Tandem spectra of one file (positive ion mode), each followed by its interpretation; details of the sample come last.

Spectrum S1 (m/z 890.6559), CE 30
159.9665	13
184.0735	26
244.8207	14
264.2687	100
Best ion formula, uncertain: C48H92NO13+. It comes off at 2.8 min.

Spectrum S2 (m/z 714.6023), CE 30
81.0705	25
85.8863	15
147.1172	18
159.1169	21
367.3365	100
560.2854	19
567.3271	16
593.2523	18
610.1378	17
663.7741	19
Best ion formula, uncertain: C45H80NO5+. It comes off at 2.9 min.
Peak formulas, by exact mass: 367.3365: C27H43+; 159.1169: C12H15+; 147.1172: C11H15+; 81.0705: C6H9+

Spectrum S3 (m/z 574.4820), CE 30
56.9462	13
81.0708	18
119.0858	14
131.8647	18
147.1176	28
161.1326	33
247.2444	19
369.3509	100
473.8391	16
Likely formula C36H60O4 ([M+NH4]+, ion C36H64NO4+). It comes off at 2.8 min.

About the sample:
Species: Homo sapiens
Acquired on: Thermo Q Exactive Orbitrap
Sample metadata: extract: methanol; clinical group: healthy control; material: whole blood; method: reversed-phase C18, positive mode; sample source: Whole blood; chromatography: Reversed phase; Phenomenex Kinetex C18 (30 x 2.1mm,1.7um)
Project: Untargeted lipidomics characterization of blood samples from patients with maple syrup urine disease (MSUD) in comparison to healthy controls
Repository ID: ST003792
